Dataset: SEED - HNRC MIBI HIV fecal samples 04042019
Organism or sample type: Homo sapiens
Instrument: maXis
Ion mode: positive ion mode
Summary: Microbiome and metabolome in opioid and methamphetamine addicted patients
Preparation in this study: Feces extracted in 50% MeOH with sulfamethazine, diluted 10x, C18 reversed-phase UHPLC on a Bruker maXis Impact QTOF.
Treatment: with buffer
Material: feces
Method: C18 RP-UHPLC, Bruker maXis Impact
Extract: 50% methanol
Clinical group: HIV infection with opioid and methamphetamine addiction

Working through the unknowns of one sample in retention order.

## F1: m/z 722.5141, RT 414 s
[133.087, 100] C6H13O3+
[291.236, 79] C19H31O2+
[247.209, 51] C17H27O+
[722.512, 47] C37H72NO12+ (precursor)
[89.061, 46] C4H9O2+
[177.114, 37] C8H17O4+
[705.486, 26] C37H69O12+ (NH3 lost)
[165.093, 24] C10H13O2+
[706.492, 16]
[292.239, 15]
Result: Best ion formula, uncertain: C37H72NO12+. A better scan would help confirm this.
Candidates for C37H68O12 [M+NH4]+, with the chance of each: CCCCCCCCCc1ccc(OCCOCCOCCOCCOCCOCCOCCOCCOCCOCCOCCO)cc1 (35%); not listed (65%)

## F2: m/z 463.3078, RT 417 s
[463.308, 100] C25H44NaO6+ (precursor)
[337.165, 2] C16H26NaO6+ (C9H18 lost)
[156.077, 1]
[149.098, 1] C10H13O+
[121.066, 1] C8H9O+
[460.274, 1]
[127.038, 1]
[171.062, 1] C6H12NaO4+
[243.123, 1]
[451.239, 1]
Result: Best ion formula, uncertain: C25H44NaO6+. A better scan would help confirm this.

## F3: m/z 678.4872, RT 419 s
[133.087, 100] C6H13O3+
[291.236, 90]
[247.209, 65] C17H27O+
[177.114, 50] C8H17O4+
[89.061, 43] C4H9O2+
[678.488, 35]
[661.458, 33] C35H65O11+ (NH3 lost)
[165.092, 25] C10H13O2+
[147.082, 21] C10H11O+
[121.066, 20] C8H9O+
Result: Best ion formula, uncertain: C35H68NO11+. A better scan would help confirm this.
Candidates for C35H64O11 [M+NH4]+, with the chance of each: CCCCCCCCCc1ccc(OCCOCCOCCOCCOCCOCCOCCOCCOCCOCCO)cc1 (17%); CCCCCCC(C)(C)c1ccc(OCCOCCOCCOCCOCCOCCOCCOCCOCCOCCO)cc1 (10%); not listed (73%)

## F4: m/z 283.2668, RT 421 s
[135.118, 100] C10H15+ (C8H20O2 lost)
[121.102, 97] C9H13+ (C9H22O2 lost)
[107.087, 90] C8H11+ (C10H24O2 lost)
[93.071, 83] C7H9+ (C11H26O2 lost)
[149.133, 71] C11H17+ (C7H18O2 lost)
[97.102, 65] C7H13+ (C11H22O2 lost)
[95.087, 64] C7H11+ (C11H24O2 lost)
[83.086, 63] C6H11+
[97.065, 51] C6H9O+ (C12H26O lost)
[81.071, 50] C6H9+
Result: Ion C18H35O2+, likely [M+H]+ of C18H34O2; structure open.

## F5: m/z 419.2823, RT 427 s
[419.281, 100] C23H40NaO5+ (precursor)
[137.061, 50] C8H9O2+
[138.067, 6]
[177.093, 5]
[321.212, 4]
[293.141, 4]
[339.228, 4]
[217.123, 3] C14H17O2+
[121.067, 3] C8H9O+
[149.133, 2] C11H17+
Result: Best ion formula, uncertain: C23H40NaO5+. A better scan would help confirm this.

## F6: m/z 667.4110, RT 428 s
[667.411, 100] C34H60NaO11+ (precursor)
[133.087, 8] C6H13O3+
[277.221, 8]
[89.061, 5] C4H9O2+
[177.115, 4]
[664.462, 3]
[345.239, 3] C20H34NaO3+
[165.092, 3] C10H13O2+
[87.045, 3] C4H7O2+
[351.256, 3] C21H35O4+
Result: Ion C34H60NaO11+, likely [M+Na]+ of C34H60O11; structure open. This ion alone may not settle the call.

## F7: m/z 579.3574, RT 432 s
[579.357, 100] C30H52NaO9+ (precursor)
[277.219, 6] C18H29O2+
[133.088, 4]
[321.246, 4] C20H33O3+
[165.092, 3] C10H13O2+
[233.191, 3] C16H25O+
[89.061, 2] C4H9O2+
[355.209, 2]
[177.117, 2]
[322.251, 2]
Result: Ion C30H52NaO9+, likely [M+Na]+ of C30H52O9; structure open. This ion alone may not settle the call.

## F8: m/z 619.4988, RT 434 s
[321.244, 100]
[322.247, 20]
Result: Best ion formula, uncertain: C36H68NaO6+. A better scan would help confirm this.

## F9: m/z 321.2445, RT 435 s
[321.245, 100] C20H33O3+ (precursor)
[95.087, 52] C7H11+
[93.070, 30] C7H9+
[109.102, 26] C8H13+
[135.119, 25]
[121.102, 24] C9H13+
[81.071, 23] C6H9+
[91.055, 22] C7H7+
[133.104, 21]
[119.087, 18] C9H11+
Result: Best ion formula, uncertain: C20H33O3+.

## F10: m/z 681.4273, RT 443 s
[681.427, 100] C35H62NaO11+ (precursor)
[101.061, 2] C5H9O2+
[133.088, 2] C6H13O3+
[89.062, 1]
[102.068, 1]
[117.092, 1] C6H13O2+
[124.083, 1]
[678.474, 1]
[191.770, 1]
[73.028, 1] C3H5O2+
Result: Ion C35H62NaO11+, likely [M+Na]+ of C35H62O11; structure open. This ion alone may not settle the call.

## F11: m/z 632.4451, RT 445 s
[101.061, 100] C5H9O2+
[632.446, 35]
[233.193, 31]
[277.218, 24] C18H29O2+
[133.087, 14] C6H13O3+
[121.067, 7]
[333.284, 6]
[145.087, 6] C7H13O3+
[102.065, 6]
[165.094, 5]
Result: [M+NH4]+ of C33H58O10; a weak lead is CCCCCCCCc1ccc(OCCOCCOCCOCCOCCOCCOCCOCCC(=O)OCC)cc1 or something close to it.
Candidates for C33H58O10 [M+NH4]+, with the chance of each: CCC(=O)OCCOCCOCCOCCOCCOCCOCCOCCOc1ccc(C(C)(C)CC(C)(C)C)cc1 (in silico) (8%); CCCCCCCCc1ccc(OCCOCCOCCOCCOCCOCCOCCOCCC(=O)OCC)cc1 (3%); not listed (89%)

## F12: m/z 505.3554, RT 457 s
[505.356, 100] C28H50NaO6+ (precursor)
[156.078, 7]
[127.039, 6]
[199.095, 5]
[449.288, 3] C24H42NaO6+ (C4H8 lost)
[186.089, 3]
[215.091, 3]
[111.043, 3]
[171.064, 3]
[98.035, 2]
Result: Best ion formula, uncertain: C28H50NaO6+. A better scan would help confirm this.

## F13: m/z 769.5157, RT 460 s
[769.517, 100] C40H74NaO12+ (precursor)
[133.087, 1] C6H13O3+
[177.114, 1] C8H17O4+
[89.061, 1] C4H9O2+
[393.266, 1]
[401.267, 1]
[766.554, 1]
[166.093, 1]
[194.120, 1]
[389.264, 1] C22H38NaO4+
Result: Best ion formula, uncertain: C40H74NaO12+. This ion alone may not settle the call.

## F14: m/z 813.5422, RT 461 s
[813.544, 100] C42H78NaO13+ (precursor)
[433.296, 3]
[810.578, 2]
[133.088, 1]
[434.304, 1]
[401.268, 1]
[177.114, 1] C8H17O4+
[809.579, 1]
[811.583, 1]
Result: Best ion formula, uncertain: C42H78NaO13+. This ion alone may not settle the call.

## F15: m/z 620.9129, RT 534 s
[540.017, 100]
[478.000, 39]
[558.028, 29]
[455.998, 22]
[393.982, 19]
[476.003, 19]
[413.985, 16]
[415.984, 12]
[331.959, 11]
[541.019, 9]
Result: Reads as inorganic or metal-containing ion. A better scan would help confirm this.
